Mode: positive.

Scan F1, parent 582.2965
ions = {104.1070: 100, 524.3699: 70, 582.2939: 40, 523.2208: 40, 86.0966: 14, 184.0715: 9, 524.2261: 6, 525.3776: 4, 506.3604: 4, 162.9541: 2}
Neutral losses: C3H9N to 523.2208. By mass alone: 104.1070 C5H14NO+, 86.0966 C5H12N+. Possible markers: 104.1070 (choline). Retention 12.3 min.

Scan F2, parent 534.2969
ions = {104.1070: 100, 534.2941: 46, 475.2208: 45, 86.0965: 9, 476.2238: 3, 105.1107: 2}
Likely the lipid LPC 16:0 (C24H50NO7P, [M+K]+). Estimated probability 0.82. Retention 12.3 min.
Peak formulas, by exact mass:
86.0965: C5H12N+
104.1070: C5H14NO+
475.2208: C21H41KO7P+ (loss of C3H9N)
534.2941: C24H50KNO7P+ (precursor)

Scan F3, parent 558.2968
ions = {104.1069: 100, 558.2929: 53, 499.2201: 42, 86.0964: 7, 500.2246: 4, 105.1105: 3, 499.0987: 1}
A weak lead: LPC 18:2, C26H50NO7P, [M+K]+. Estimated probability 0.58. Retention 12.3 min.
Peak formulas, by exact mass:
86.0964: C5H12N+
104.1069: C5H14NO+
499.2201: C23H41KO7P+ (loss of C3H9N)
558.2929: C26H50KNO7P+ (precursor)

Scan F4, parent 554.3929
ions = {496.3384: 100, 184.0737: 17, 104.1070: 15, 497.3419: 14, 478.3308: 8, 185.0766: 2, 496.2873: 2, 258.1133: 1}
Best ion formula, uncertain: C26H57N3O7P+. A better scan would help confirm this. Estimated probability 0.69. Retention 12.5 min.
Peak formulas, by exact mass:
104.1070: C5H14NO+
184.0737: C5H15NO4P+
478.3308: C24H49NO6P+ (loss of C2H8N2O)
496.3384: C24H51NO7P+ (loss of C2H6N2)

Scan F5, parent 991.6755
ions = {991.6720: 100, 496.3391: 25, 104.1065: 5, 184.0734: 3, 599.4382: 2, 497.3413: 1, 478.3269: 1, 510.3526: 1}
Best ion formula, uncertain: C48H101N2O14P2+. Likely class: Glycerophospholipids. Estimated probability 0.82. Retention 12.7 min.
Peak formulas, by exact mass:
104.1065: C5H14NO+
184.0734: C5H15NO4P+
478.3269: C24H49NO6P+
991.6720: C48H101N2O14P2+ (precursor)

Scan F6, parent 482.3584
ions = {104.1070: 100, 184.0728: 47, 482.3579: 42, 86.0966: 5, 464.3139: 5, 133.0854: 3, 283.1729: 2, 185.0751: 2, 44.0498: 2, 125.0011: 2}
Likely the lipid LPC O-16:0 (C24H52NO6P, [M+H]+). Estimated probability 0.83. Retention 12.8 min.
Peak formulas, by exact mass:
86.0966: C5H12N+
104.1070: C5H14NO+
184.0728: C5H15NO4P+
482.3579: C24H53NO6P+ (precursor)

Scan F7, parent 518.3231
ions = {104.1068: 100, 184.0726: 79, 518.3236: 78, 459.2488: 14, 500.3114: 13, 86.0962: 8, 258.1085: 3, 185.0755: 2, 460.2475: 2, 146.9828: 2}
Likely the lipid LPC 16:0 (C24H50NO7P, [M+Na]+). This ion alone may not settle the call. Estimated probability 0.84. Retention 12.9 min.
Peak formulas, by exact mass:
86.0962: C5H12N+
104.1068: C5H14NO+
459.2488: C21H41NaO7P+ (loss of C3H9N)
500.3114: C24H48NNaO6P+ (loss of H2O)
518.3236: C24H50NNaO7P+ (precursor)

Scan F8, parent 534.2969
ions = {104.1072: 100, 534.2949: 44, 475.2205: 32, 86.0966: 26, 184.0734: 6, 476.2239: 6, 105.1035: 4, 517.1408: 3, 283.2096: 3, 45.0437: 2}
Likely the lipid LPC 16:0 (C24H50NO7P, [M+K]+). Estimated probability 0.81. Retention 12.9 min.
Peak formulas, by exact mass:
86.0966: C5H12N+
104.1072: C5H14NO+
475.2205: C21H41KO7P+ (loss of C3H9N)
534.2949: C24H50KNO7P+ (precursor)

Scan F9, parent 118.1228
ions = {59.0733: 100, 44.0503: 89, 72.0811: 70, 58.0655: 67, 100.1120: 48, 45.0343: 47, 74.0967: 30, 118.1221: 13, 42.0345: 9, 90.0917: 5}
Likely N,N-Diethylethanolamine, CCN(CC)CCO (C6H15NO, [M+H]+). Likely class: Organonitrogen compounds. Estimated probability 0.80. Retention 12.9 min.
Peak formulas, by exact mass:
42.0345: C2H4N+ (loss of C4H12O)
44.0503: C2H6N+ (loss of C4H10O)
45.0343: C2H5O+ (loss of C4H11N)
58.0655: C3H8N+ (loss of C3H8O)
72.0811: C4H10N+ (loss of C2H6O)
74.0967: C4H12N+ (loss of C2H4O)
90.0917: C4H12NO+ (loss of C2H4)
100.1120: C6H14N+ (loss of H2O)
118.1221: C6H16NO+ (precursor)
Possible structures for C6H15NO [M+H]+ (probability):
N,N-Diethylethanolamine, CCN(CC)CCO (80%)
other (20%)

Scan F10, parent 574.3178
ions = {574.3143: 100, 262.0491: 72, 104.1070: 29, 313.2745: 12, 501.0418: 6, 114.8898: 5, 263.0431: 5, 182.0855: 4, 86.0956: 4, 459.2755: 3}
By mass alone: 104.1070 C5H14NO+, 86.0956 C5H12N+. Possible markers: 104.1070 (choline). Formula candidates: C35H44NO6+ (score 0.43, explains 77%). Retention 13.0 min.

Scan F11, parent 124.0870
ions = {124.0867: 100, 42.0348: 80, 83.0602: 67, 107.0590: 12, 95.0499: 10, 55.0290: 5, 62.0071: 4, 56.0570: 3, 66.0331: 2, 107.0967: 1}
Ion formula C6H10N3+; adduct and structure open. A better scan would help confirm this. Estimated probability 0.96. Retention 13.0 min.
Peak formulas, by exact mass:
42.0348: C2H4N+ (loss of C4H6N2)
55.0290: C2H3N2+ (loss of C4H7N)
83.0602: C4H7N2+ (loss of C2H3N)
124.0867: C6H10N3+ (precursor)

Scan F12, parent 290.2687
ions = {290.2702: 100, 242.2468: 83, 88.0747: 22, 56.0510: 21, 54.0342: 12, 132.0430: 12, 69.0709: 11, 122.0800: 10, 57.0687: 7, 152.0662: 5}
[M+H]+ of C16H35NO3; a weak lead is N,N-bis(2-hydroxyethyl)dodecan-1-amine oxide, CCCCCCCCCCCC[N+]([O-])(CCO)CCO or something close to it. Likely class: Organonitrogen compounds. A better scan would help confirm this. Estimated probability 0.50. Retention 13.1 min.
Peak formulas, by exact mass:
54.0342: C3H4N+
88.0747: C4H10NO+
242.2468: C15H32NO+ (loss of CH4O2)
290.2702: C16H36NO3+ (precursor)
Possible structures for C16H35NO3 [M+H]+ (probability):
N,N-bis(2-hydroxyethyl)dodecan-1-amine oxide, CCCCCCCCCCCC[N+]([O-])(CCO)CCO (50%)
other (50%)

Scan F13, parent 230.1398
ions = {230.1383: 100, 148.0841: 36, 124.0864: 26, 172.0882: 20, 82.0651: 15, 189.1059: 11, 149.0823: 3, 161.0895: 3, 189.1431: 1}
Ion formula C12H16N5+; adduct and structure open. A better scan would help confirm this. Retention 13.3 min.

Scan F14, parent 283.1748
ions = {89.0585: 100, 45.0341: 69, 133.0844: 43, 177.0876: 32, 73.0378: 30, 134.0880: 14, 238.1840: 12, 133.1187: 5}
Best ion formula, uncertain: C12H27O7+. The call may need more than this one scan. Retention 13.3 min.

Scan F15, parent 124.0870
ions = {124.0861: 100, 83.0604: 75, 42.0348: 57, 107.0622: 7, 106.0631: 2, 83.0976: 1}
Ion formula C6H10N3+; adduct and structure open. A better scan would help confirm this. Estimated probability 0.96. Retention 13.6 min.
Peak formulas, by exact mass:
83.0604: C4H7N2+ (loss of C2H3N)
124.0861: C6H10N3+ (precursor)

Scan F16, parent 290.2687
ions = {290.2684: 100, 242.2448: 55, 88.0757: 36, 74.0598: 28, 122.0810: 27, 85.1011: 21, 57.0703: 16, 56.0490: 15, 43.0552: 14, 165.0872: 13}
Ion formula C16H36NO3+; adduct and structure open. A better scan would help confirm this. Estimated probability 0.97. Retention 13.7 min.
Peak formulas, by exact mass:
56.0490: C3H6N+
57.0703: C4H9+
74.0598: C3H8NO+
85.1011: C6H13+
88.0757: C4H10NO+
122.0810: C4H12NO3+ (loss of C12H24)
290.2684: C16H36NO3+ (precursor)

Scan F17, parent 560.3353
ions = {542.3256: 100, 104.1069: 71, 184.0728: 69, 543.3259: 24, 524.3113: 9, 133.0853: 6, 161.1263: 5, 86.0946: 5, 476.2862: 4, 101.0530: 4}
Likely the lipid LPC 20:4;O (C28H50NO8P, [M+H]+). Estimated probability 0.80. Retention 13.8 min.
Peak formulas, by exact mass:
104.1069: C5H14NO+
184.0728: C5H15NO4P+
524.3113: C28H47NO6P+ (loss of 2 H2O)
542.3256: C28H49NO7P+ (loss of H2O)

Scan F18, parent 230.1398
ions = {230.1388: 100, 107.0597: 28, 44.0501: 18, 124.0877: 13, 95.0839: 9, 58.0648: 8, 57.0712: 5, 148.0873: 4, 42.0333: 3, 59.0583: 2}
Ion formula C12H16N5+; adduct and structure open. Likely class: Diazines. A better scan would help confirm this. Estimated probability 0.92. Retention 13.9 min.
Peak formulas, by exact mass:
42.0333: C2H4N+ (loss of C10H12N4)
44.0501: C2H6N+ (loss of C10H10N4)
58.0648: C3H8N+ (loss of C9H8N4)
107.0597: C6H7N2+ (loss of C6H9N3)
124.0877: C6H10N3+ (loss of C6H6N2)
148.0873: C8H10N3+ (loss of C4H6N2)
230.1388: C12H16N5+ (precursor)

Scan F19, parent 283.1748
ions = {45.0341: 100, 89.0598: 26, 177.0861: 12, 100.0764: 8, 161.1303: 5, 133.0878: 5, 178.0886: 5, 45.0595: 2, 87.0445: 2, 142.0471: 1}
Best ion formula, uncertain: C12H27O7+. This ion alone may not settle the call. Estimated probability 0.62. Retention 13.9 min.
Peak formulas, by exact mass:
45.0341: C2H5O+
89.0598: C4H9O2+ (loss of C8H18O5)

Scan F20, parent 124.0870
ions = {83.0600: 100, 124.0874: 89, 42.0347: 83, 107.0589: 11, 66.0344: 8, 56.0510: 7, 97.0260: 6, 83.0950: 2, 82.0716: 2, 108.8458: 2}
Ion formula C6H10N3+; adduct and structure open. Likely class: Organonitrogen compounds. A better scan would help confirm this. Estimated probability 0.98. Retention 14.1 min.
Peak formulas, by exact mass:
42.0347: C2H4N+ (loss of C4H6N2)
66.0344: C4H4N+ (loss of C2H6N2)
83.0600: C4H7N2+ (loss of C2H3N)
124.0874: C6H10N3+ (precursor)

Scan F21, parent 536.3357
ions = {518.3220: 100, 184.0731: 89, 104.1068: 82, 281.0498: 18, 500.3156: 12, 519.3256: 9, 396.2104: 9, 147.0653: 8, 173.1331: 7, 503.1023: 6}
C26H51NO8P+; most likely C26H50NO8P as [M+H]+. No structure assigned. Likely class: Glycerophospholipids. Estimated probability 0.78. Retention 14.3 min.
Peak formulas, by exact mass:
104.1068: C5H14NO+
147.0653: C6H11O4+
173.1331: C13H17+
184.0731: C5H15NO4P+
500.3156: C26H47NO6P+ (loss of 2 H2O)
518.3220: C26H49NO7P+ (loss of H2O)

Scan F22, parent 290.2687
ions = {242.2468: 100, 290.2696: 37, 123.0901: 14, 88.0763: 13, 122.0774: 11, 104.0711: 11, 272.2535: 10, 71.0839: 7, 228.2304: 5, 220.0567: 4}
[M+H]+ of C16H35NO3; a weak lead is N,N-bis(2-hydroxyethyl)dodecan-1-amine oxide, CCCCCCCCCCCC[N+]([O-])(CCO)CCO or something close to it. Likely class: Organonitrogen compounds. A better scan would help confirm this. Estimated probability 0.50. Retention 14.4 min.
Peak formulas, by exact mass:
88.0763: C4H10NO+
104.0711: C4H10NO2+ (loss of C12H26O)
242.2468: C15H32NO+ (loss of CH4O2)
290.2696: C16H36NO3+ (precursor)
Possible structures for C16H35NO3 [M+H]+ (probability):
N,N-bis(2-hydroxyethyl)dodecan-1-amine oxide, CCCCCCCCCCCC[N+]([O-])(CCO)CCO (50%)
other (50%)

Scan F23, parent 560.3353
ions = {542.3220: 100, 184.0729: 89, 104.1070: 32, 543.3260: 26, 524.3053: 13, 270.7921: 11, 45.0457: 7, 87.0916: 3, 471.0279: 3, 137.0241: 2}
Likely the lipid LPC 20:4;O (C28H50NO8P, [M+H]+). Estimated probability 0.79. Retention 14.4 min.
Peak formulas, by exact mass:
104.1070: C5H14NO+
184.0729: C5H15NO4P+
542.3220: C28H49NO7P+ (loss of H2O)

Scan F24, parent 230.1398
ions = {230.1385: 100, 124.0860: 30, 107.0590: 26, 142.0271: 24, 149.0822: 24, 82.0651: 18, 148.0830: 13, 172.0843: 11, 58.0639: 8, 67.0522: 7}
Best ion formula, uncertain: C12H16N5+. A better scan would help confirm this. Estimated probability 0.85. Retention 14.4 min.
Peak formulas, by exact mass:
82.0651: C5H8N+ (loss of C7H8N4)
124.0860: C6H10N3+ (loss of C6H6N2)
149.0822: C7H9N4+ (loss of C5H7N)
230.1385: C12H16N5+ (precursor)

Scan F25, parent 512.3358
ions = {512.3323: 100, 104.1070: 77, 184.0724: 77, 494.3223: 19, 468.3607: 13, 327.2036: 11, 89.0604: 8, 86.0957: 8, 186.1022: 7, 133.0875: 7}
A weak lead: LPC 16:0;O, C24H50NO8P, [M+H]+. Estimated probability 0.93. Retention 14.7 min.
Peak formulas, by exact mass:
86.0957: C5H12N+
89.0604: C4H9O2+
104.1070: C5H14NO+
184.0724: C5H15NO4P+
494.3223: C24H49NO7P+ (loss of H2O)
512.3323: C24H51NO8P+ (precursor)

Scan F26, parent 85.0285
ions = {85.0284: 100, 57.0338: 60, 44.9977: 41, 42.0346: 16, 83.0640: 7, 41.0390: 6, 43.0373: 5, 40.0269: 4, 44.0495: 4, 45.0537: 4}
Best ion formula, uncertain: C4H5O2+. Possibly formed in the source. Estimated probability 0.88. Retention 14.7 min.
Peak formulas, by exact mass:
41.0390: C3H5+ (loss of CO2)
44.9977: CHO2+ (loss of C3H4)
57.0338: C3H5O+ (loss of CO)
85.0284: C4H5O2+ (precursor)

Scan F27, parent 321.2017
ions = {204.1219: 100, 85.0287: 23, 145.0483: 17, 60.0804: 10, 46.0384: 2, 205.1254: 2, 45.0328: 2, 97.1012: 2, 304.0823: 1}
Best ion formula, uncertain: C14H29N2O6+. Estimated probability 0.67. Retention 14.9 min.
Peak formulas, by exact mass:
60.0804: C3H10N+
85.0287: C4H5O2+
204.1219: C9H18NO4+ (loss of C5H11NO2)

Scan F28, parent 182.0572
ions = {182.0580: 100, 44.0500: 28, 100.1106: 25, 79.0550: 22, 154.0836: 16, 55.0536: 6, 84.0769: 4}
By mass alone: 79.0550 C6H7+, 55.0536 C4H7+, 44.0500 C2H6N+. Retention 15.0 min.

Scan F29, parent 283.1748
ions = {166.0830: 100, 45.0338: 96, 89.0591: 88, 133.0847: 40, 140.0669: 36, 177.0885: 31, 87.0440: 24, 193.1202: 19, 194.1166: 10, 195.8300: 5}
Best ion formula, uncertain: C12H27O7+. Possibly formed in the source. Estimated probability 0.76. Retention 15.1 min.
Peak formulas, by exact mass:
45.0338: C2H5O+
87.0440: C4H7O2+ (loss of C8H20O5)
89.0591: C4H9O2+ (loss of C8H18O5)

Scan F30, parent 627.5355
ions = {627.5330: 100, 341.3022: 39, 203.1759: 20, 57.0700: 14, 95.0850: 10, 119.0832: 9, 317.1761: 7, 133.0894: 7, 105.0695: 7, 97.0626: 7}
By mass alone: 105.0695 C8H9+, 95.0850 C7H11+, 57.0700 C4H9+. Retention 15.1 min.

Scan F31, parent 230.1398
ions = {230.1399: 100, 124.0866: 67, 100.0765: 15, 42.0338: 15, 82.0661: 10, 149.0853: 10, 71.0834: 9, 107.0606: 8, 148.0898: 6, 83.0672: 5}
Ion formula C12H16N5+; adduct and structure open. Likely class: Diazines. A better scan would help confirm this. Estimated probability 0.98. Retention 15.2 min.
Peak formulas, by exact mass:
42.0338: C2H4N+ (loss of C10H12N4)
107.0606: C6H7N2+ (loss of C6H9N3)
124.0866: C6H10N3+ (loss of C6H6N2)
230.1399: C12H16N5+ (precursor)

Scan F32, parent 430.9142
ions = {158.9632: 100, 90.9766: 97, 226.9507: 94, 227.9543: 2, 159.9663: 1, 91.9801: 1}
Likely salt cluster ion: C6H6O12Na7+. Estimated probability 0.84. Retention 15.4 min.

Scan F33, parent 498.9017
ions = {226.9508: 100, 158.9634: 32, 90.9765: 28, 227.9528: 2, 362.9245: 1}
Reads as inorganic or metal-containing ion. Estimated probability 0.80. Retention 15.5 min.

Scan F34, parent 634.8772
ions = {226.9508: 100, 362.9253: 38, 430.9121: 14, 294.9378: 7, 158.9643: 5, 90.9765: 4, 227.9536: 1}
Reads as inorganic or metal-containing ion. Estimated probability 0.80. Retention 15.6 min.

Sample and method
Organism or sample type: Homo sapiens
MS platform: 6545 Q-TOF LC/MS
This injection: dose: 10 uL injection
Dataset: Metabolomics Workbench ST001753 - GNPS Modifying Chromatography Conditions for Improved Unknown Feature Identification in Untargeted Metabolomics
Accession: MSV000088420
